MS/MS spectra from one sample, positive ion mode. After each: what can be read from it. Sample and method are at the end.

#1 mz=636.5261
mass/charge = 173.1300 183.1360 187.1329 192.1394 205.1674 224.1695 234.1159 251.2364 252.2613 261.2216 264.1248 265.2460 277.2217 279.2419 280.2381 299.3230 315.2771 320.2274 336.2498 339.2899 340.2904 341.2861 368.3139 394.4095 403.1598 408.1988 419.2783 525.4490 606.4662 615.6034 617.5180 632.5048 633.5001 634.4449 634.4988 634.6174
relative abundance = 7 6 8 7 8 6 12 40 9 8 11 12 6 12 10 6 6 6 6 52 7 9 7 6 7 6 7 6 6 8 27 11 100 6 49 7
Best ion formula, uncertain: C39H71O6+. The selected precursor is its M+1 isotope peak. Observed at 10.6 min.

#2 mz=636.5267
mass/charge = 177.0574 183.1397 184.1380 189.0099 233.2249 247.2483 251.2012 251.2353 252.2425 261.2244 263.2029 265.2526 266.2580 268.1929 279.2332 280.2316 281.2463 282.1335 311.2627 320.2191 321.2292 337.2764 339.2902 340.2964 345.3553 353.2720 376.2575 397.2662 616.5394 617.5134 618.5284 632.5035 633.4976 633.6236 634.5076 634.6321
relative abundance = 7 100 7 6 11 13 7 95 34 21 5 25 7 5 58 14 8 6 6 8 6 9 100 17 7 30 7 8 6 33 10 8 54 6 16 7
Best ion formula, uncertain: C39H71O6+. The selected precursor is its M+1 isotope peak. Observed at 10.6 min.

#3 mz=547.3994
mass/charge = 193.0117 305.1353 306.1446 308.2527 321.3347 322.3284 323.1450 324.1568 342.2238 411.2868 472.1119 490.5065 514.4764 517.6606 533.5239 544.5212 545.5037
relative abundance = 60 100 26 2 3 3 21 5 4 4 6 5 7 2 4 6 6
Composition C33H55O6+; not identified further. This scan alone may not settle the call. Observed at 10.8 min.

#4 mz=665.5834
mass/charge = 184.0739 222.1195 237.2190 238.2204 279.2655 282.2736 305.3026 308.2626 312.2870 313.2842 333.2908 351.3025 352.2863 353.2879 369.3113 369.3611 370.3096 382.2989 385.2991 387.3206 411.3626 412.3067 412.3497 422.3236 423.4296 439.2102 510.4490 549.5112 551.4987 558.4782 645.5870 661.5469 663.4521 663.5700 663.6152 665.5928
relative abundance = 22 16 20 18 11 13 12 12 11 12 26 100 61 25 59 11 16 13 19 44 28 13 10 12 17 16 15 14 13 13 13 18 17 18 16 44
Best ion formula, uncertain: C40H77N2O5+. Observed at 10.9 min.

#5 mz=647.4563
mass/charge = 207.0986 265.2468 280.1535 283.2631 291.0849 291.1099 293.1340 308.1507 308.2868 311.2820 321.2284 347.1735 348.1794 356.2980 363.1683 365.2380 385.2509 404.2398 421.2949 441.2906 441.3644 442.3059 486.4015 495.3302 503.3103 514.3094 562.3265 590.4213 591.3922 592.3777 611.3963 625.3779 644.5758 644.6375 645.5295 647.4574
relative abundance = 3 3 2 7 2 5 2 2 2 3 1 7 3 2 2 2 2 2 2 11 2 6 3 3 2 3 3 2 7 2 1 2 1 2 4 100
Composition C42H64O3P+; not identified further. This scan alone may not settle the call. Observed at 10.9 min.

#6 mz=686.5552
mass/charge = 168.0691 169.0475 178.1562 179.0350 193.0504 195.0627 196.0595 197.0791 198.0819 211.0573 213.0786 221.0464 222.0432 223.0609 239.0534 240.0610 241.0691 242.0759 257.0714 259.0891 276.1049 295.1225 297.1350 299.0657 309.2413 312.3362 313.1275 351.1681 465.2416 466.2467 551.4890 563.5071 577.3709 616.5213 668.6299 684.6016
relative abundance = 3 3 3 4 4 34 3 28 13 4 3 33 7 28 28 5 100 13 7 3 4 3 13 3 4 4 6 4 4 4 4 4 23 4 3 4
Best ion formula, uncertain: C39H76NO8+. This scan alone may not settle the call. Observed at 11.0 min.

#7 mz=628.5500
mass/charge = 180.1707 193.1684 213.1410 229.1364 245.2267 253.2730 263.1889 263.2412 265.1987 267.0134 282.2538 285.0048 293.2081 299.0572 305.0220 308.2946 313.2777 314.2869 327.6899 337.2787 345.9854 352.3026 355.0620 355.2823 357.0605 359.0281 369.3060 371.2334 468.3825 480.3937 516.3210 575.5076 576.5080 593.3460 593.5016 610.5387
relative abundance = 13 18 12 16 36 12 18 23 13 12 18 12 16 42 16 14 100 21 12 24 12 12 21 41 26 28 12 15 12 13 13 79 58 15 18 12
Best ion formula, uncertain: C37H74NO6+. Observed at 11.0 min.

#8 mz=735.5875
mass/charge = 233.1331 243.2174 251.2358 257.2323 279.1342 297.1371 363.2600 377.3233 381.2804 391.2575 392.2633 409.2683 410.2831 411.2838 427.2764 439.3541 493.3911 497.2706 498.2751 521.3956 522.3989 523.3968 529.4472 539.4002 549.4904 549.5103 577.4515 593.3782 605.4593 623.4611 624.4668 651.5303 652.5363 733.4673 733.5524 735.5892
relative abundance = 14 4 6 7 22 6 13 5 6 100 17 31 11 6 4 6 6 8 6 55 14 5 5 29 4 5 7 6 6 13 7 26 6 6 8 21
Best ion formula, uncertain: C43H79N2O7+. Estimated probability 0.59. Observed at 11.0 min.
Fragment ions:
- 735.5892 C43H79N2O7+ precursor
- 651.5303 C38H71N2O6+ loss of C5H8O
- 623.4611 C35H63N2O7+
- 529.4472 C31H61O6+
- 523.3968 C31H55O6+
- 521.3956 C30H53N2O5+
- 439.3541 C25H47N2O4+
- 411.2838 C22H39N2O5+
- 409.2683 C22H37N2O5+
- 391.2575 C22H35N2O4+
- 279.1342 C14H19N2O4+
- 251.2358 C17H31O+
- 233.1331 C18H17+

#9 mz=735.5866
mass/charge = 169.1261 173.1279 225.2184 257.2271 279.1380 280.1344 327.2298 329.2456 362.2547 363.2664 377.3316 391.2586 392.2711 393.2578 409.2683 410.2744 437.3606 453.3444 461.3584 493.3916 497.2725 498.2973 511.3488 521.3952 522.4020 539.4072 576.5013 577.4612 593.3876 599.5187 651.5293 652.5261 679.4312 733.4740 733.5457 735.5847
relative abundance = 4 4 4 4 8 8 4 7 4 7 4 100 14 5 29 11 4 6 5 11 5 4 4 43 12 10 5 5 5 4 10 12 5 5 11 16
Best ion formula, uncertain: C43H79N2O7+. Estimated probability 0.59. Observed at 11.0 min.
Fragment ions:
- 735.5847 C43H79N2O7+ precursor
- 651.5293 C38H71N2O6+ loss of C5H8O
- 539.4072 C30H55N2O6+
- 522.4020 C30H54N2O5+•
- 521.3952 C30H53N2O5+
- 461.3584 C24H49N2O6+
- 437.3606 C27H49O4+
- 409.2683 C22H37N2O5+
- 392.2711 C27H36O2+•
- 391.2586 C22H35N2O4+
- 363.2664 C26H35O+
- 329.2456 C22H33O2+
- 279.1380 C19H19O2+
- 257.2271 C19H29+
- 173.1279 C8H17N2O2+

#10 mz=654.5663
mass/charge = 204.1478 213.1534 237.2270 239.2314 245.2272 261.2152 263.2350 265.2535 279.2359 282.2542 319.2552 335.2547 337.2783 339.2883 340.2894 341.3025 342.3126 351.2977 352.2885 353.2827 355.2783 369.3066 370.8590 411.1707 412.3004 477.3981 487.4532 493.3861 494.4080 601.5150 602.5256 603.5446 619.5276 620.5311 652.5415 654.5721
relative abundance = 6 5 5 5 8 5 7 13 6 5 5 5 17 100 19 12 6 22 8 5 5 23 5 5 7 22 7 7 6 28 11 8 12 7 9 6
Ion C39H76NO6+, likely [M+NH4]+ of C39H72O6; structure open. Observed at 11.1 min.

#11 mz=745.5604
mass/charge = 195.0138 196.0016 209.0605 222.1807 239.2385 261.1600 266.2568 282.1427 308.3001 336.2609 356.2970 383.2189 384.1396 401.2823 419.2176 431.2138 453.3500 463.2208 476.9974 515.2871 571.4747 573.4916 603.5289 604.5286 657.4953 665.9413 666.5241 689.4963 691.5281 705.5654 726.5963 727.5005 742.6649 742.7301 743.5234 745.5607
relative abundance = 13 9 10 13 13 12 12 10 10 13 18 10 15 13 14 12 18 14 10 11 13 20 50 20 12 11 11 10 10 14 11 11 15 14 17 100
Losses from the precursor: 3 H2O to 691.5281, C4H8 to 689.4963. Observed at 11.1 min.

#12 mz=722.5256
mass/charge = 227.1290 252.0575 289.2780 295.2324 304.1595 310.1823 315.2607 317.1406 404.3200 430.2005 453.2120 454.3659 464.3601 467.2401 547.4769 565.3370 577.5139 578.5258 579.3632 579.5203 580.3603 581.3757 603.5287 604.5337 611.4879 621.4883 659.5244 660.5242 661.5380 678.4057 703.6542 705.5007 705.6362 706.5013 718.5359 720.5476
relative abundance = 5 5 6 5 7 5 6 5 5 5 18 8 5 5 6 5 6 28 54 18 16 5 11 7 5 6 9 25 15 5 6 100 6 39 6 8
Best ion formula, uncertain: C45H73NO4P+. Another ion of the same compound would help confirm this. Observed at 11.1 min.

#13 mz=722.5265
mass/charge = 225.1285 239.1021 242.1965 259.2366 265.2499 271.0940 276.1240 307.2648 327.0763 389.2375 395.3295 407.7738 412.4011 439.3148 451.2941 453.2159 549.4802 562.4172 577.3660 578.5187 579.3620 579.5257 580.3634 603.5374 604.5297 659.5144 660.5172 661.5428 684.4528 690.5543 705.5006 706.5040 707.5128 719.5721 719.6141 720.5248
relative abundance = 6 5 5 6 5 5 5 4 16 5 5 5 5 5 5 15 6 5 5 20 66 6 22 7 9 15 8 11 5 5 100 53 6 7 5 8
Best ion formula, uncertain: C45H73NO4P+. Another ion of the same compound would help confirm this. Estimated probability 0.65. Observed at 11.1 min.
Fragment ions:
- 705.5006 C45H70O4P+ loss of NH3
- 579.3620 C36H52O4P+
- 327.0763 C18H16O4P+

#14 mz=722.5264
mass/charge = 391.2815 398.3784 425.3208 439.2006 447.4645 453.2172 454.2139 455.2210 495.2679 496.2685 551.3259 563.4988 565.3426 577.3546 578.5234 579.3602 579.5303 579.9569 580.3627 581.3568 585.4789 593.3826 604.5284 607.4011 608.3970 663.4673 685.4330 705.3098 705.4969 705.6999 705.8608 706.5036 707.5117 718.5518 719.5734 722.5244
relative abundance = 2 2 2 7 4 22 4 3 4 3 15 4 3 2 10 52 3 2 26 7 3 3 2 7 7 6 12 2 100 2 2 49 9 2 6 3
Best ion formula, uncertain: C45H73NO4P+. Another ion of the same compound would help confirm this. Estimated probability 0.64. Observed at 11.3 min.
Fragment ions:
- 722.5244 C45H73NO4P+ precursor
- 705.4969 C45H70O4P+ loss of NH3
- 579.3602 C36H52O4P+
- 551.3259 C34H48O4P+
- 453.2172 C27H34O4P+

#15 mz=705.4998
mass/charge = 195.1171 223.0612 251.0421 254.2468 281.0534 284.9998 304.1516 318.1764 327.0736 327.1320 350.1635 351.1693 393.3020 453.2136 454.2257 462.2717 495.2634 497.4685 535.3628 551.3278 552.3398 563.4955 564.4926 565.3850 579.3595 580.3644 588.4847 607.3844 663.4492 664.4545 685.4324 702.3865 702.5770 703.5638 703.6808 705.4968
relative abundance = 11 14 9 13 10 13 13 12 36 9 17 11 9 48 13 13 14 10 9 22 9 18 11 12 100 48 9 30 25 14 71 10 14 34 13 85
Best ion formula, uncertain: C45H70O4P+. This scan alone may not settle the call. Observed at 11.4 min.

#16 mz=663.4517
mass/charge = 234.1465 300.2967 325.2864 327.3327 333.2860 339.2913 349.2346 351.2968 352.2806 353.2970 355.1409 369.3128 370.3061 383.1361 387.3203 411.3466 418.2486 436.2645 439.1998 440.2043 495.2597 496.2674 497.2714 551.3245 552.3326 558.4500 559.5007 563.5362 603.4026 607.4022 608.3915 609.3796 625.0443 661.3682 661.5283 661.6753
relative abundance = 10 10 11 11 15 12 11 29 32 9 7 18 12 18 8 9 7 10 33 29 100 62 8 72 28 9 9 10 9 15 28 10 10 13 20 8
Composition C42H64O4P+; not identified further. Some main peaks are unassigned, so the spectrum may be mixed. Observed at 11.5 min.

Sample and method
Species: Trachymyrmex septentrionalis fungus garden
Instrument: maXis
Material: fungus garden
Extract: dichloromethane/methanol
Method: C18 reversed phase, ESI, maXis Q-TOF
Data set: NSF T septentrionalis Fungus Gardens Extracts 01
